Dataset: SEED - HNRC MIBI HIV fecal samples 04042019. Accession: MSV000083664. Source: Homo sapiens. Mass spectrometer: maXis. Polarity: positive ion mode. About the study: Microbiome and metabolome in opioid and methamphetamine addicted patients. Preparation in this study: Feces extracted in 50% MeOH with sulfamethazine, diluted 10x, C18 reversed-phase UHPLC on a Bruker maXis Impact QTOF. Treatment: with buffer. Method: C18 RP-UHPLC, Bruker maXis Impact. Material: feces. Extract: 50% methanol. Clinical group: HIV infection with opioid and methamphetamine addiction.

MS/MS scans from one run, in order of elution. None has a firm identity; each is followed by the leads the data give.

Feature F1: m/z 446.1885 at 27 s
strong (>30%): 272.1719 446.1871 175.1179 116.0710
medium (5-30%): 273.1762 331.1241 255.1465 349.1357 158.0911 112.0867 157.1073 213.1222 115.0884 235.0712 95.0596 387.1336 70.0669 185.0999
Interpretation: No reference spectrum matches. Formula: undetermined. By mass alone: 157.1073 C6H13N4O+, 116.0710 C5H10NO2+, 95.0596 C5H7N2+.

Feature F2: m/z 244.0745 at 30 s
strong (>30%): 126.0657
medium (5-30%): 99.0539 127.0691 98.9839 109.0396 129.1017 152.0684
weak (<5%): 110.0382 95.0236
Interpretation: Main product ions: 129.1017 C6H13N2O+, 126.0657 C5H8N3O+, 109.0396 C5H5N2O+, 95.0236 C4H3N2O+. C9H14N3O3S+; most likely C9H13N3O3S as [M+H]+. No structure assigned.
Structure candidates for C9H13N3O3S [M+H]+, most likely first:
  Cc1cn(C2CSC(CO)O2)c(=O)nc1N 42%
  not listed 58%

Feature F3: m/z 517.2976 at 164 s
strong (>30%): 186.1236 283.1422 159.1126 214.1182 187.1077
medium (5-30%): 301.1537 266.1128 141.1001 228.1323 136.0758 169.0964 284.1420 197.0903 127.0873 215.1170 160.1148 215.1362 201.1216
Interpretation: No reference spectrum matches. Formula: undetermined. By mass alone: 136.0758 C8H10NO+, 127.0873 C6H11N2O+.

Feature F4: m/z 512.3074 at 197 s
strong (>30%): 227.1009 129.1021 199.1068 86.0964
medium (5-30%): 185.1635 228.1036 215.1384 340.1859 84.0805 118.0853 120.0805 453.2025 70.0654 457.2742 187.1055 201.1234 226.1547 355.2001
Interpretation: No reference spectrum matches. Formula: undetermined. By mass alone: 129.1021 C6H13N2O+, 86.0964 C5H12N+, 84.0805 C5H10N+.

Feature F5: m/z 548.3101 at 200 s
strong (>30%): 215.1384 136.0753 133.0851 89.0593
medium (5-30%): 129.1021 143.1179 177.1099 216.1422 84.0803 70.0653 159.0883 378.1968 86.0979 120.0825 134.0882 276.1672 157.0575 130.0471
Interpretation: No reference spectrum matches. Formula: undetermined. By mass alone: 143.1179 C7H15N2O+, 89.0593 C4H9O2+, 84.0803 C5H10N+.

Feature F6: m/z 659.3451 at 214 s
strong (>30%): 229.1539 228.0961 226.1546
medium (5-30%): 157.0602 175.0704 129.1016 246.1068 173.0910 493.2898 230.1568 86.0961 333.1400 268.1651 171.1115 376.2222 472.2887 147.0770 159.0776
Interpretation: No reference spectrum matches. Formula: undetermined. By mass alone: 173.0910 C7H13N2O3+, 157.0602 C6H9N2O3+, 86.0961 C5H12N+.

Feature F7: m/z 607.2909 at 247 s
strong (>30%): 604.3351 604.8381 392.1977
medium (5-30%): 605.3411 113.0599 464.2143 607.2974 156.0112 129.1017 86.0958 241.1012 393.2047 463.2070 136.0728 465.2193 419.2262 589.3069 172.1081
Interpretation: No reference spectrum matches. Formula: undetermined. By mass alone: 113.0599 C6H9O2+, 86.0958 C5H12N+.

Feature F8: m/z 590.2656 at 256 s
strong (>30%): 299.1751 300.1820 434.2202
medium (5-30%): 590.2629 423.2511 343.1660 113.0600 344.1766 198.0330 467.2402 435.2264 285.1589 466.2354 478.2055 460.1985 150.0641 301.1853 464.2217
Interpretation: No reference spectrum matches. Formula: undetermined. By mass alone: 113.0600 C6H9O2+.

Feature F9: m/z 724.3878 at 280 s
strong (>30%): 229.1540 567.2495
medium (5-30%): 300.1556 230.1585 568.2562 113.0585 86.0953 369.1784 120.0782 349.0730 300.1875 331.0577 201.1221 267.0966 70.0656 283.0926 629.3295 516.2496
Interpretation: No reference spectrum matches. Formula: undetermined. By mass alone: 86.0953 C5H12N+, 70.0656 C4H8N+.
